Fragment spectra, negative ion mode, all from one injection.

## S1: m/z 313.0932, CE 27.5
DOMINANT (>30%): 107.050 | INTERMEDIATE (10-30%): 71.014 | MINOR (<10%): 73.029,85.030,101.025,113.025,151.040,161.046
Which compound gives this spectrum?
[M-H]- of C14H18O8; a weak lead is O=C(O)Cc1ccc(OC2OC(CO)C(O)C(O)C2O)cc1 or something close to it. Likely class: Organooxygen compounds. Estimated probability 0.51.
Structure candidates for C14H18O8 [M-H]-, most likely first: O=C(O)Cc1ccc(OC2OC(CO)C(O)C(O)C2O)cc1 26%; something else 74%
Peaks: 71.014 C3H3O2-; 73.029 C3H5O2-; 85.030 C4H5O2-; 101.025 C4H5O3-; 107.050 C7H7O-; 113.025 C5H5O3-; 151.040 C8H7O3-; 161.046 C6H9O5-

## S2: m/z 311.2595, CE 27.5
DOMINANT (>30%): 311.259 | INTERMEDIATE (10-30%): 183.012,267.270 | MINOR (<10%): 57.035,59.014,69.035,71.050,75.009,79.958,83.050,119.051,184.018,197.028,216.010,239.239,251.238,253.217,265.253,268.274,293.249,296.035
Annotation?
Composition C19H35O3-; not identified further. Estimated probability 1.00.
Peaks: 57.035 C3H5O-; 59.014 C2H3O2-; 69.035 C4H5O-; 71.050 C4H7O-; 75.009 C2H3O3-; 83.050 C5H7O-; 119.051 C8H7O-; 239.239 C16H31O- (loss of C3H4O2); 251.238 C17H31O- (loss of C2H4O2); 253.217 C16H29O2- (loss of C3H6O); 267.270 C18H35O- (loss of CO2); 293.249 C19H33O2- (loss of H2O); 311.259 precursor

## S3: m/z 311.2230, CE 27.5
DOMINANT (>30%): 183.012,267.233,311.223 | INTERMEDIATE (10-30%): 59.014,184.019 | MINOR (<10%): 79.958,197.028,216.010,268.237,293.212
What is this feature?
Ion formula probably C18H31O4-. The call may need more than this one scan.

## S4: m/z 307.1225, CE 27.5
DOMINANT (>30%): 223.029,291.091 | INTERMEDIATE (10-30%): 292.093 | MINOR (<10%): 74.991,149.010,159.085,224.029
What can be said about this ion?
Tentative formulas, best first: C13H23O6S- (score 0.75, explains 77%). If right, neutral C13H24O6S, [M-H]-. Under C13H23O6S-: assigned ions: 291.091 C12H19O6S-, 223.029 C7H11O6S-, 159.085 C8H15OS-, 74.991 C2H3OS-.

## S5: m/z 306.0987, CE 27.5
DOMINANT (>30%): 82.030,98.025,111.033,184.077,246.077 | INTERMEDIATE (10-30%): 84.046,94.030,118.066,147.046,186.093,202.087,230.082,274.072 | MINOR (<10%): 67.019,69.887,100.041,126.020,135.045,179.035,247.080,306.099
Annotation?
Ion formula probably C15H16NO6-. Estimated probability 0.74.
Peaks: 67.019 C4H3O-; 82.030 C4H4NO-; 84.046 C4H6NO-; 94.030 C5H4NO-; 98.025 C4H4NO2-; 100.041 C4H6NO2-; 111.033 C5H5NO2-•; 118.066 C8H8N-; 126.020 C5H4NO3-; 135.045 C8H7O2-; 147.046 C9H7O2-; 179.035 C9H7O4-; 184.077 C12H10NO-; 186.093 C12H12NO-; 202.087 C12H12NO2-; 230.082 C13H12NO3- (loss of C2H4O3); 246.077 C13H12NO4- (loss of C2H4O2); 274.072 C14H12NO5- (loss of CH4O); 306.099 precursor

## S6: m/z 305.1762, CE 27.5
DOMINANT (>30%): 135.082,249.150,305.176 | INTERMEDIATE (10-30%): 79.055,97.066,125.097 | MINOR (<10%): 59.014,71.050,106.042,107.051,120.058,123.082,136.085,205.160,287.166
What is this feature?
A weak lead: FA 18:5;O2, C18H26O4, [M-H]-. Estimated probability 0.51.
Peaks: 71.050 C4H7O-; 79.055 C6H7-; 97.066 C6H9O-; 123.082 C8H11O-; 125.097 C8H13O-; 135.082 C9H11O-; 205.160 C14H21O-; 249.150 C15H21O3- (loss of C3H4O); 287.166 C18H23O3- (loss of H2O); 305.176 precursor

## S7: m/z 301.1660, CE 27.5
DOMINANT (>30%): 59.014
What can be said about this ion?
Ion C15H25O6-, likely [M-H]- of C15H26O6; structure open. Estimated probability 0.87.
Peaks: 59.014 C2H3O2-

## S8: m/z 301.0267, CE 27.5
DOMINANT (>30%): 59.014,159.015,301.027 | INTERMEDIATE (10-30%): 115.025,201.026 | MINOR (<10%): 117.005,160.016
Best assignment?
Tentative formulas, best first: C7H14N2O7PS- (score 0.16, explains 54%). Fragments with one fitting formula: 59.014 C2H3O2-.

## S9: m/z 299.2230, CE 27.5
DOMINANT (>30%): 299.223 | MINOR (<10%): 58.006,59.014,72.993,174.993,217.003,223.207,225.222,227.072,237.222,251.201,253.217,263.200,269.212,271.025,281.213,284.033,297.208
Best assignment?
Composition C17H31O4-; not identified further. Estimated probability 0.99.
Peaks: 59.014 C2H3O2-; 72.993 C2HO3-; 223.207 C15H27O- (loss of C2H4O3); 225.222 C15H29O- (loss of C2H2O3); 237.222 C16H29O- (loss of CH2O3); 251.201 C16H27O2- (loss of CH4O2); 253.217 C16H29O2- (loss of CH2O2); 269.212 C16H29O3- (loss of CH2O); 281.213 C17H29O3- (loss of H2O); 299.223 precursor

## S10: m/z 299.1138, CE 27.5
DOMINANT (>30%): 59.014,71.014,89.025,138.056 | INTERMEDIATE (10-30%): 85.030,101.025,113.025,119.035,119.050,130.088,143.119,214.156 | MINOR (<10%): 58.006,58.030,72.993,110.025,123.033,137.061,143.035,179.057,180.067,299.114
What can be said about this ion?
Composition C14H19O7-; not identified further. Likely class: Organooxygen compounds. Estimated probability 1.00.
Peaks: 59.014 C2H3O2-; 71.014 C3H3O2-; 72.993 C2HO3-; 85.030 C4H5O2-; 89.025 C3H5O3-; 101.025 C4H5O3-; 113.025 C5H5O3-; 119.035 C4H7O4-; 119.050 C8H7O-; 137.061 C8H9O2-; 299.114 precursor

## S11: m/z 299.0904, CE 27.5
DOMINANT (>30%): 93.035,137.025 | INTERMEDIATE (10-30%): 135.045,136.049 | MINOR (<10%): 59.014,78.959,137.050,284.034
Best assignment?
Tentative formulas, best first: C10H20O8P- (score 0.80, explains 65%). Under C10H20O8P-: assigned ions: 137.025 C7H5O3-, 135.045 C8H7O2-, 93.035 C6H5O-, 78.959 O3P-.

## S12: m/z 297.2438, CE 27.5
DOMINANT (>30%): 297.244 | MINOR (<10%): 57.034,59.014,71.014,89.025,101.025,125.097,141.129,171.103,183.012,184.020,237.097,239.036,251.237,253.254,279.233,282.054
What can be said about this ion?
Ion formula probably C18H33O3-. The call may need more than this one scan. Estimated probability 0.64.
Peaks: 57.034 C3H5O-; 59.014 C2H3O2-; 71.014 C3H3O2-; 89.025 C3H5O3-; 101.025 C4H5O3-; 125.097 C8H13O-; 141.129 C9H17O-; 171.103 C9H15O3-; 253.254 C17H33O- (loss of CO2); 279.233 C18H31O2- (loss of H2O); 297.244 precursor

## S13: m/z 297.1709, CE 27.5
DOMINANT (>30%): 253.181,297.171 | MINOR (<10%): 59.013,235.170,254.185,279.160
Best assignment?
Ion C16H25O5-, likely [M-H]- of C16H26O5; structure open. Estimated probability 0.82.
Peaks: 253.181 C15H25O3- (loss of CO2); 279.160 C16H23O4- (loss of H2O); 297.171 precursor

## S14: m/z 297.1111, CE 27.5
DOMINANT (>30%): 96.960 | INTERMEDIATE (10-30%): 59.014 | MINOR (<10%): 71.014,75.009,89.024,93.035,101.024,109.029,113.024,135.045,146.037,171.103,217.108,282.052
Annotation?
Fragments with one fitting formula: 101.024 C4H5O3-, 89.024 C3H5O3-, 71.014 C3H3O2-, 59.014 C2H3O2-.

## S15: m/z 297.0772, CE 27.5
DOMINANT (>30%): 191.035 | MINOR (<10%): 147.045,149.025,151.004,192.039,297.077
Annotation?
[M-H]- of C17H14O5; a weak lead is 5,7-dihydroxy-2-[2-(4-hydroxyphenyl)ethyl]chromen-4-one, O=c1cc(CCc2ccc(O)cc2)oc2cc(O)cc(O)c12 or something close to it. Likely class: Benzopyrans. Estimated probability 0.52.
Structure candidates for C17H14O5 [M-H]-, most likely first: 5,7-dihydroxy-2-[2-(4-hydroxyphenyl)ethyl]chromen-4-one, O=c1cc(CCc2ccc(O)cc2)oc2cc(O)cc(O)c12 39%; something else 61%
Peaks: 147.045 C9H7O2-; 149.025 C8H5O3-; 191.035 C10H7O4-; 297.077 precursor

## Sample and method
Organism listed for the study: Ilex latifolia
Instrument: Q Exactive
Title: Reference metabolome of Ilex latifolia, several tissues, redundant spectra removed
